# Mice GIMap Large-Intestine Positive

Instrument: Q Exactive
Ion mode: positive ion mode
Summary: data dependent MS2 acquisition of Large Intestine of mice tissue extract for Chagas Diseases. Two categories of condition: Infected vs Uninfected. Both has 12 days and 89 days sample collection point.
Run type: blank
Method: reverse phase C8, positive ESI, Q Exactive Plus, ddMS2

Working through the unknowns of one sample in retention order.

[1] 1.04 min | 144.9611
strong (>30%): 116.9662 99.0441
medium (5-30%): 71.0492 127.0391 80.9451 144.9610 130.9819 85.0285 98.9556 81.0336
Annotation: Losses from the precursor: CO to 116.9662, CH2O2 to 98.9556, CH2O2 + H2O to 80.9451.

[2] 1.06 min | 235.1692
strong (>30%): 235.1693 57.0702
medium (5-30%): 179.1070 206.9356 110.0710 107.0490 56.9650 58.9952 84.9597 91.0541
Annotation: Losses from the precursor: C4H8 to 179.1070. Small ions: 107.0490 C7H7O+, 91.0541 C7H7+, 57.0702 C4H9+. Often a marker: 91.0541 (benzyl or tropylium); isomers are possible.

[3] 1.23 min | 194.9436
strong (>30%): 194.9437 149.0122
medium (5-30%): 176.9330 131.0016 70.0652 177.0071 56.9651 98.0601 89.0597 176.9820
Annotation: Losses from the precursor: H2O to 176.9330.

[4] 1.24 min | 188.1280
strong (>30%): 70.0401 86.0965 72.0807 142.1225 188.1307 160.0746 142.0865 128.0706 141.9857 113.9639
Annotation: C9H18NO3+; most likely C9H17NO3 as [M+H]+. No structure assigned. Confidence 0.73.
Peaks: 72.0807 = C4H10N+; 86.0965 = C5H12N+; 128.0706 = C6H10NO2+; 142.0865 = C7H12NO2+; 142.1225 = C8H16NO+

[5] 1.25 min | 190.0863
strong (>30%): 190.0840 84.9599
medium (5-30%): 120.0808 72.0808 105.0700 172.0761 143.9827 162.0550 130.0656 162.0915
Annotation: Ion formula C11H12NO2+; adduct and structure open. Confidence 0.96.
Peaks: 105.0700 = C8H9+; 120.0808 = C8H10N+; 130.0656 = C9H8N+; 162.0550 = C9H8NO2+; 162.0915 = C10H12NO+; 172.0761 = C11H10NO+

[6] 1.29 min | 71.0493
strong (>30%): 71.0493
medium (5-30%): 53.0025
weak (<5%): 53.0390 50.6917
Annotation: Best ion formula, uncertain: C4H7O+. This scan alone may not settle the call.

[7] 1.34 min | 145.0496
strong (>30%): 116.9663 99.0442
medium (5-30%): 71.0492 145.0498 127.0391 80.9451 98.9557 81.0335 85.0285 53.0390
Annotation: Ion formula C6H9O4+; adduct and structure open.

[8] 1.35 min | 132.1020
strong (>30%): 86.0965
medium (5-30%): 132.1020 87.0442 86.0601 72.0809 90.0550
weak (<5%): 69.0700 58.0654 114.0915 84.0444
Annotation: [M+H]+ of C6H13NO2; a weak lead is Leucine, CC(C)CC(N)C(=O)O or something close to it. Confidence 0.53.
Possible structures for C6H13NO2 [M+H]+ (probability): Leucine, CC(C)CC(N)C(=O)O: 0.16; Isoleucine, CCC(C)C(N)C(=O)O: 0.09; something else: 0.75
Peaks: 69.0700 = C5H9+; 72.0809 = C4H10N+; 86.0601 = C4H8NO+; 86.0965 = C5H12N+; 87.0442 = C4H7O2+; 90.0550 = C3H8NO2+; 132.1020 = precursor
